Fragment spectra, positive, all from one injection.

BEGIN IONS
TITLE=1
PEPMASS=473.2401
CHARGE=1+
114.1030 999 C5H12N3+
72.0811 924 C4H10N+
86.0966 889 C5H12N+
473.2401 882 C24H33N4O6+ (precursor)
131.1297 414 C5H15N4+
297.1125 356 C18H17O4+
70.0655 285 C4H8N+
255.1019 229 C16H15O3+
120.0812 202 C8H10N+
97.0762 134 C5H9N2+
60.0562 127
243.1343 115 C11H19N2O4+
315.1229 109 C18H19O5+
199.1814 89 C11H23N2O+
185.1655 89 C10H21N2O+
215.1394 85 C10H19N2O3+
229.1550 81 C11H21N2O3+
84.0810 77 C5H10N+
129.1027 73 C6H13N2O+
143.1184 73 C7H15N2O+
298.1159 65
107.0494 63 C7H7O+
213.1604 61 C11H21N2O2+
414.1911 54
104.0530 53
132.1025 53 C6H14NO2+
201.1241 52 C9H17N2O3+
115.1063 52
END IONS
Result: Best ion formula, uncertain: C24H33N4O6+. Another ion of the same compound would help confirm this. (p = 0.53). Eluted at 152 s.

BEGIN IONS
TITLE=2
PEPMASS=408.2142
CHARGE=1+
86.0966 999 C5H12N+
120.0812 963 C8H10N+
136.0763 453 C8H10NO+
249.1600 186 C14H21N2O2+
70.0655 180 C4H8N+
249.1238 170 C13H17N2O3+
72.0811 155 C4H10N+
277.1186 101 C14H17N2O4+
84.0810 101 C5H10N+
243.1342 96 C11H19N2O4+
233.1652 93 C14H21N2O+
132.1024 72 C6H14NO2+
121.0845 70
277.1550 60 C15H21N2O3+
102.0552 59 C4H8NO2+
84.0446 54 C4H6NO+
129.1027 54 C6H13N2O+
110.0716 53 C5H8N3+
166.0866 52 C9H12NO2+
87.0999 50
130.0868 48 C6H12NO2+
279.1711 48 C15H23N2O3+
197.1292 46 C10H17N2O2+
186.0921 38
116.0710 37
137.0795 37
128.1074 35
104.0530 33
END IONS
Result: Likely formula C20H29N3O6 ([M+H]+, ion C20H30N3O6+). (p = 0.97). Eluted at 156 s.
Ranked candidates for C20H29N3O6 [M+H]+: Glu-Leu-Phe, CC(C)CC(NC(=O)C(N)CCC(=O)O)C(=O)NC(Cc1ccccc1)C(=O)O, p=0.08 | Glu-Ile-Phe, CCC(C)C(NC(=O)C(N)CCC(=O)O)C(=O)NC(Cc1ccccc1)C(=O)O, p=0.03 | not listed, p=0.89

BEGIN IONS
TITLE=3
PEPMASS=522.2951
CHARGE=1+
86.0966 999 C5H12N+
72.0811 485 C4H10N+
120.0812 397 C8H10N+
70.0655 281 C4H8N+
136.0763 278 C8H10NO+
226.1190 248 C10H16N3O3+
143.1184 218 C7H15N2O+
329.2188 153 C15H29N4O4+
244.1295 129 C10H18N3O4+
166.0867 126 C9H12NO2+
171.1131 88 C8H15N2O2+
84.0810 79 C5H10N+
110.0716 77 C5H8N3+
249.1601 77 C14H21N2O2+
169.0974 73 C8H13N2O2+
187.1083 67 C8H15N2O3+
129.1028 62 C6H13N2O+
258.1453 57 C11H20N3O4+
87.0999 55
201.1242 53 C9H17N2O3+
357.2137 51 C16H29N4O5+
84.0446 49 C4H6NO+
159.1130 48 C7H15N2O2+
104.0531 45
156.0770 45 C6H10N3O2+
102.0552 42 C4H8NO2+
130.0869 39
159.0918 36
END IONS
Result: Best ion formula, uncertain: C25H40N5O7+. (p = 0.72). Eluted at 157 s.

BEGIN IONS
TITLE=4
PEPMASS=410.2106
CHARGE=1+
120.0811 999 C8H10N+
219.1494 401 C13H19N2O+
217.1371 350 C10H21N2OS+
72.0811 329 C4H10N+
70.0655 324 C4H8N+
86.0966 322 C5H12N+
104.0530 220 C4H10NS+
203.1186 190 C12H15N2O+
172.1157 181 C9H18NS+
132.0813 171 C9H10N+
216.1134 132 C12H14N3O+
247.1443 121 C14H19N2O2+
251.1214 120 C13H19N2OS+
187.0872 116 C11H11N2O+
166.0865 105 C9H12NO2+
263.1394 97 C14H19N2O3+
244.1082 90 C13H14N3O2+
245.1317 84 C11H21N2O2S+
85.0398 75 C3H5N2O+
56.0500 60 C3H6N+
188.0906 53
84.0809 53 C5H10N+
217.1173 53
159.0918 46 C10H11N2+
133.0845 44
158.0967 43 C11H12N+
245.1124 40
114.0665 39
END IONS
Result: Tentatively Leu-Met-Phe, CSCCC(NC(=O)C(N)CC(C)C)C(=O)NC(Cc1ccccc1)C(=O)O or a related isomer (C20H31N3O4S, [M+H]+). (p = 0.52). Eluted at 167 s.

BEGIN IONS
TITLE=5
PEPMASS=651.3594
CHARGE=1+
86.0965 999 C5H12N+
341.1862 461 C20H25N2O3+
311.1755 434 C19H23N2O2+
264.1232 415 C14H18NO4+
359.1967 402 C20H27N2O4+
337.1185 370 C19H17N2O4+
120.0811 327 C8H10N+
166.0865 310 C9H12NO2+
116.0709 305 C5H10NO2+
70.0654 299 C4H8N+
369.1810 240 C21H25N2O4+
212.1286 236 C11H18NO3+
72.0811 221 C4H10N+
339.1701 191 C20H23N2O3+
140.0711 189 C7H10NO2+
339.1343 185 C19H19N2O4+
387.1916 174 C21H27N2O5+
338.1244 173
229.1548 171 C11H21N2O3+
482.2650 144
478.1975 133
228.1021 128 C14H14NO2+
233.1650 128 C14H21N2O+
452.2546 117
261.1599 113 C15H21N2O2+
312.1788 108
342.1895 107
377.2074 104 C20H29N2O5+
END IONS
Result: Best ion formula, uncertain: C32H51N4O10+. (p = 0.64). Eluted at 170 s.

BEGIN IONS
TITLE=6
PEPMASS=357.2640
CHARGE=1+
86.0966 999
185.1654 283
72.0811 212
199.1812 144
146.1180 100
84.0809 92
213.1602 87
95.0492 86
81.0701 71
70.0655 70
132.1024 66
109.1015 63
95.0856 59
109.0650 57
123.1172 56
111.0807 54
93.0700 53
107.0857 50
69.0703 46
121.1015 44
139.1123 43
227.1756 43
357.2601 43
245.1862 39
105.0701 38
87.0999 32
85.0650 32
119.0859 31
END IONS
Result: Small ions: 146.1180 C7H16NO2+, 132.1024 C6H14NO2+, 123.1172 C9H15+, 111.0807 C7H11O+, 109.1015 C8H13+, 109.0650 C7H9O+, 95.0856 C7H11+, 95.0492 C6H7O+, 93.0700 C7H9+, 86.0966 C5H12N+, 84.0809 C5H10N+, 81.0701 C6H9+, 72.0811 C4H10N+, 70.0655 C4H8N+. Commonly read as 86.0966 (leucine or isoleucine immonium), though other structures fit. Eluted at 172 s.

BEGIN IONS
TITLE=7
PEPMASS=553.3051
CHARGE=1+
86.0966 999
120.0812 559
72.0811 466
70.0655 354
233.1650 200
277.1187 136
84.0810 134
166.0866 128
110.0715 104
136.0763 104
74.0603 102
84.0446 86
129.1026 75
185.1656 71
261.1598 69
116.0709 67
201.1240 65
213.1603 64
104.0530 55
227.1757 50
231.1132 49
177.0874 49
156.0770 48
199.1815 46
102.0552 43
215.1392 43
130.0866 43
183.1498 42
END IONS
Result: Small ions: 166.0866 C9H12NO2+, 136.0763 C8H10NO+, 129.1026 C6H13N2O+, 120.0812 C8H10N+, 116.0709 C5H10NO2+, 110.0715 C5H8N3+, 86.0966 C5H12N+, 84.0810 C5H10N+, 84.0446 C4H6NO+, 74.0603 C3H8NO+, 72.0811 C4H10N+, 70.0655 C4H8N+. Commonly read as 120.0812 (phenylalanine immonium), 86.0966 (leucine or isoleucine immonium), 70.0655 (proline immonium), though other structures fit. Candidate ion formulas, none certain: C27H45N4O6S+ (score 0.10, explains 100%). Eluted at 173 s.

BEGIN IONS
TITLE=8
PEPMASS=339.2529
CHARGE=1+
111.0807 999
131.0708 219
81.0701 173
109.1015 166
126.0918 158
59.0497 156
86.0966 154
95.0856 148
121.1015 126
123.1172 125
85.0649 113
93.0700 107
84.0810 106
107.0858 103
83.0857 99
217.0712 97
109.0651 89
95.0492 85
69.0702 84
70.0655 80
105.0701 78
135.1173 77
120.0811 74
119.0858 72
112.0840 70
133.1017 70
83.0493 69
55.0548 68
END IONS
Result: Small ions: 135.1173 C10H15+, 133.1017 C10H13+, 131.0708 C6H11O3+, 126.0918 C7H12NO+, 123.1172 C9H15+, 121.1015 C9H13+, 120.0811 C8H10N+, 119.0858 C9H11+, 111.0807 C7H11O+, 109.1015 C8H13+, 109.0651 C7H9O+, 107.0858 C8H11+, 105.0701 C8H9+, 95.0856 C7H11+, 95.0492 C6H7O+, 93.0700 C7H9+, 86.0966 C5H12N+, 85.0649 C5H9O+, 84.0810 C5H10N+, 83.0857 C6H11+, 83.0493 C5H7O+, 81.0701 C6H9+, 70.0655 C4H8N+, 69.0702 C5H9+, 59.0497 C3H7O+, 55.0548 C4H7+. Commonly read as 86.0966 (leucine or isoleucine immonium), though other structures fit. Eluted at 175 s.

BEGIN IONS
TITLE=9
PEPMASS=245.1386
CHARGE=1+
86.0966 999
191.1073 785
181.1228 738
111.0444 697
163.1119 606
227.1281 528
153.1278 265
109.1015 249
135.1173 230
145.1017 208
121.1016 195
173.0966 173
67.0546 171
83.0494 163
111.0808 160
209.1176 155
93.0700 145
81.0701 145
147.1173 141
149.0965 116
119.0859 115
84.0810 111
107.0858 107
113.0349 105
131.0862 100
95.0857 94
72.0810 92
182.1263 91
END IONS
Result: Precursor loses H2O to 227.1281, 2 H2O to 209.1176, 3 H2O to 191.1073, CH2O2 + H2O to 181.1228. Small ions: 153.1278 C10H17O+, 135.1173 C10H15+, 121.1016 C9H13+, 111.0808 C7H11O+, 111.0444 C6H7O2+, 109.1015 C8H13+, 107.0858 C8H11+, 95.0857 C7H11+, 93.0700 C7H9+, 86.0966 C5H12N+, 84.0810 C5H10N+, 83.0494 C5H7O+, 81.0701 C6H9+, 72.0810 C4H10N+, 67.0546 C5H7+. Commonly read as 86.0966 (leucine or isoleucine immonium), though other structures fit. Eluted at 179 s.

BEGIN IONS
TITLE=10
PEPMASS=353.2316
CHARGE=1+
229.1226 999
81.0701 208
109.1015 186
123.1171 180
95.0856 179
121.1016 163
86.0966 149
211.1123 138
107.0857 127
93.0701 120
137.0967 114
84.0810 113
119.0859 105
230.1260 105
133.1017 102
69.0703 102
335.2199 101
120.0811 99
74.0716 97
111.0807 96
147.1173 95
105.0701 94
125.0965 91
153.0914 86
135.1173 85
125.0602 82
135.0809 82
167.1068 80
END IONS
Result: Small ions: 153.0914 C9H13O2+, 147.1173 C11H15+, 137.0967 C9H13O+, 135.1173 C10H15+, 135.0809 C9H11O+, 133.1017 C10H13+, 125.0965 C8H13O+, 125.0602 C7H9O2+, 123.1171 C9H15+, 121.1016 C9H13+, 120.0811 C8H10N+, 119.0859 C9H11+, 111.0807 C7H11O+, 109.1015 C8H13+, 107.0857 C8H11+, 105.0701 C8H9+, 95.0856 C7H11+, 93.0701 C7H9+, 86.0966 C5H12N+, 84.0810 C5H10N+, 81.0701 C6H9+, 74.0716 C2H8N3+, 69.0703 C5H9+. Eluted at 182 s.

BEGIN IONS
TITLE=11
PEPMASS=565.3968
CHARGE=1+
86.0966 999 C5H12N+
565.3969 772 C30H53N4O6+ (precursor)
70.0655 411 C4H8N+
72.0811 298 C4H10N+
120.0811 283 C8H10N+
175.1193 210 C6H15N4O2+
158.0925 172 C6H12N3O2+
110.0716 119 C5H8N3+
84.0810 116 C5H10N+
116.0709 111 C5H10NO2+
136.0762 98 C8H10NO+
104.0530 92
199.1813 62 C11H23N2O+
129.1026 61 C6H13N2O+
115.0868 58 C5H11N2O+
112.0872 57 C5H10N3+
87.1000 54
84.0445 53 C4H6NO+
143.1182 52 C7H15N2O+
201.1241 49 C9H17N2O3+
69.0702 49 C5H9+
56.0500 46 C3H6N+
102.0551 43 C4H8NO2+
215.1391 42 C10H19N2O3+
60.0561 40
74.0604 40 C3H8NO+
159.0913 40 C10H11N2+
156.0768 40
END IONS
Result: [M+H]+ of C30H52N4O6; probably Arg-CA, CC(CCC(=O)NC(CCCNC(=N)N)C(=O)O)C1CCC2C3C(O)CC4CC(O)CCC4(C)C3CC(O)C12C or a near isomer. This scan alone may not settle the call. (p = 0.86). Eluted at 182 s.

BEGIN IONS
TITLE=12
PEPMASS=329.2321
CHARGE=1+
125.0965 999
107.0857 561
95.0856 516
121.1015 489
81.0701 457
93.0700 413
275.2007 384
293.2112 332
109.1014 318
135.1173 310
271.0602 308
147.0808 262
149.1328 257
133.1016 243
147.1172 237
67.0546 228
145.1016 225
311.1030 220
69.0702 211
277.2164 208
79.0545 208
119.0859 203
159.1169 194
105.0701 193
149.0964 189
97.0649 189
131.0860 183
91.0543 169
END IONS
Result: Precursor loses 2 H2O to 293.2112, 3 H2O to 275.2007. Small ions: 149.1328 C11H17+, 147.1172 C11H15+, 145.1016 C11H13+, 135.1173 C10H15+, 133.1016 C10H13+, 131.0860 C10H11+, 125.0965 C8H13O+, 121.1015 C9H13+, 119.0859 C9H11+, 109.1014 C8H13+, 107.0857 C8H11+, 105.0701 C8H9+, 97.0649 C6H9O+, 95.0856 C7H11+, 93.0700 C7H9+, 91.0543 C7H7+, 81.0701 C6H9+, 79.0545 C6H7+, 69.0702 C5H9+, 67.0546 C5H7+. Commonly read as 91.0543 (benzyl or tropylium), though other structures fit. Eluted at 184 s.

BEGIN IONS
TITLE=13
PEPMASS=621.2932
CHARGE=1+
311.1392 999 C18H19N2O3+
86.0966 973 C5H12N+
166.0865 803 C9H12NO2+
164.0707 578 C9H10NO2+
436.2234 556 C25H30N3O4+
72.0811 430 C4H10N+
70.0655 384 C4H8N+
148.0761 329 C9H10NO+
313.1550 329 C18H21N2O3+
312.1449 312
140.0711 286 C7H10NO2+
452.2184 280 C25H30N3O5+
120.0811 274 C8H10N+
337.1183 240 C19H17N2O4+
287.1392 232 C16H19N2O3+
124.0761 215 C7H10NO+
339.1343 210 C19H19N2O4+
437.2268 181
136.0762 157 C8H10NO+
297.1239 150 C17H17N2O3+
307.1656 124 C16H23N2O4+
338.1248 122 C16H20NO7+
271.1442 115 C16H19N2O2+
84.0809 101 C5H10N+
129.1026 94 C6H13N2O+
84.0446 84 C4H6NO+
385.1400 82 C20H21N2O6+
167.0896 80
END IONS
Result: Likely formula C33H40N4O8 ([M+H]+, ion C33H41N4O8+). This scan alone may not settle the call. (p = 0.91). Eluted at 185 s.

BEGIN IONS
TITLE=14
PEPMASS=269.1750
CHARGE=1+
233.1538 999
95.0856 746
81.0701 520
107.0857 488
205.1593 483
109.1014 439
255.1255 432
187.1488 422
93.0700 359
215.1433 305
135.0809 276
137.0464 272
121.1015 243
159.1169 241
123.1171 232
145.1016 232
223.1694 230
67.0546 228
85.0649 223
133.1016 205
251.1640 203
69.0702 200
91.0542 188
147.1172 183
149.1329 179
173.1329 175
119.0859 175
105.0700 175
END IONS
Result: Precursor loses 2 H2O to 233.1538, 3 H2O to 215.1433, CH2O2 + H2O to 205.1593, C6H10O4 to 123.1171. Small ions: 149.1329 C11H17+, 147.1172 C11H15+, 135.0809 C9H11O+, 133.1016 C10H13+, 123.1171 C9H15+, 121.1015 C9H13+, 119.0859 C9H11+, 109.1014 C8H13+, 107.0857 C8H11+, 105.0700 C8H9+, 95.0856 C7H11+, 93.0700 C7H9+, 91.0542 C7H7+, 85.0649 C5H9O+, 81.0701 C6H9+, 69.0702 C5H9+, 67.0546 C5H7+. Commonly read as 91.0542 (benzyl or tropylium), though other structures fit. Eluted at 197 s.

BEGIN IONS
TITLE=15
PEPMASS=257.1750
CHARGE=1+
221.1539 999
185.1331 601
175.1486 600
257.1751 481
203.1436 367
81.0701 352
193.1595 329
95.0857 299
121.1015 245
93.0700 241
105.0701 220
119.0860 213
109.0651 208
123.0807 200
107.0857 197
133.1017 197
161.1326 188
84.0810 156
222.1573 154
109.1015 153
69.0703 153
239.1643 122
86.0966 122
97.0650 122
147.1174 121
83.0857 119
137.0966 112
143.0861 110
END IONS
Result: Precursor loses H2O to 239.1643, 2 H2O to 221.1539, 3 H2O to 203.1436, CH2O2 + H2O to 193.1595. Small ions: 137.0966 C9H13O+, 123.0807 C8H11O+, 121.1015 C9H13+, 109.1015 C8H13+, 109.0651 C7H9O+, 107.0857 C8H11+, 97.0650 C6H9O+, 95.0857 C7H11+, 93.0700 C7H9+, 86.0966 C5H12N+, 84.0810 C5H10N+, 83.0857 C6H11+, 81.0701 C6H9+, 69.0703 C5H9+. Commonly read as 84.0810 (lysine or pipecolate immonium), though other structures fit. Eluted at 197 s.

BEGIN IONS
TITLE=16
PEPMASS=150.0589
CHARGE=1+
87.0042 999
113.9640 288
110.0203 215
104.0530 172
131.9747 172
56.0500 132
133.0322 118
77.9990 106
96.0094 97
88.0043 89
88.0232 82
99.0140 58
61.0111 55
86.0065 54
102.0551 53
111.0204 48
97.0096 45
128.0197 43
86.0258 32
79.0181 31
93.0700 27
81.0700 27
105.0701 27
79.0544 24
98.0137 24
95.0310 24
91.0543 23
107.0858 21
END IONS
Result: The ion is C5H12NO2S+. Some main peaks are unassigned, so the spectrum may be mixed. Eluted at 200 s.

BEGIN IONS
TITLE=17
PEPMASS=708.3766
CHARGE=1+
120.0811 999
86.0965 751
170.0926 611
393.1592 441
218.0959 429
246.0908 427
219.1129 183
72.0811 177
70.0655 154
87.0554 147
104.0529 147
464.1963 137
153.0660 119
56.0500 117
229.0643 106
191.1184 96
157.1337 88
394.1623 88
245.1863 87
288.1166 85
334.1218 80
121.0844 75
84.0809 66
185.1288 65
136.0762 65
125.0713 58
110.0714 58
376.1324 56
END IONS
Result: Small ions: 170.0926 C7H12N3O2+, 157.1337 C8H17N2O+, 153.0660 C7H9N2O2+, 136.0762 C8H10NO+, 125.0713 C6H9N2O+, 120.0811 C8H10N+, 110.0714 C5H8N3+, 87.0554 C3H7N2O+, 86.0965 C5H12N+, 84.0809 C5H10N+, 72.0811 C4H10N+, 70.0655 C4H8N+, 56.0500 C3H6N+. Commonly read as 120.0811 (phenylalanine immonium), 86.0965 (leucine or isoleucine immonium), 70.0655 (proline immonium), though other structures fit. Eluted at 205 s.

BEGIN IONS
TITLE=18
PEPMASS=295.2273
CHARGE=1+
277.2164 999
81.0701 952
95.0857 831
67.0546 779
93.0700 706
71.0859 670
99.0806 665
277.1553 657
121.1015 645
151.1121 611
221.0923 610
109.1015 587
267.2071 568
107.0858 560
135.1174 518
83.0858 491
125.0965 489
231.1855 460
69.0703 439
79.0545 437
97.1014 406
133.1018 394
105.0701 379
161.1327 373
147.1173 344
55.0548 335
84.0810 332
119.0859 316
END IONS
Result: Precursor loses H2O to 277.2164. Small ions: 161.1327 C12H17+, 151.1121 C10H15O+, 147.1173 C11H15+, 135.1174 C10H15+, 133.1018 C10H13+, 125.0965 C8H13O+, 121.1015 C9H13+, 119.0859 C9H11+, 109.1015 C8H13+, 107.0858 C8H11+, 105.0701 C8H9+, 99.0806 C6H11O+, 97.1014 C7H13+, 95.0857 C7H11+, 93.0700 C7H9+, 84.0810 C5H10N+, 83.0858 C6H11+, 81.0701 C6H9+, 79.0545 C6H7+, 71.0859 C5H11+, 69.0703 C5H9+, 67.0546 C5H7+, 55.0548 C4H7+. Commonly read as 84.0810 (lysine or pipecolate immonium), though other structures fit. Eluted at 207 s.

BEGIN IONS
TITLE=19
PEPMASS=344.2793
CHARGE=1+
57.0704 999 C4H9+
136.1127 717
127.1122 476 C8H15O+
82.0654 470
148.1125 448
109.1015 442 C8H13+
308.2585 432 C19H34NO2+
81.0701 415 C6H9+
119.0859 405 C9H11+
95.0857 389 C7H11+
67.0546 361 C5H7+
93.0700 318 C7H9+
147.1172 309 C11H15+
121.1015 300 C9H13+
107.0858 294 C8H11+
105.0702 277 C8H9+
131.0860 261 C10H11+
135.1173 248 C10H15+
133.1017 244 C10H13+
291.1957 230
290.2481 222 C19H32NO+
69.0702 222 C5H9+
293.2114 214
91.0544 212 C7H7+
145.1017 204 C11H13+
166.1230 199 C10H16NO+
83.0857 172 C6H11+
273.1852 163
END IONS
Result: The ion is C19H38NO4+. This scan alone may not settle the call. (p = 0.94). Eluted at 208 s.

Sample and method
Sample origin: Mus musculus
Mass spectrometer: Q-Exactive
Sample metadata: material: feces
Dataset: assorted dataset
Tags: hypoxia atherosclerosis sleep apnea
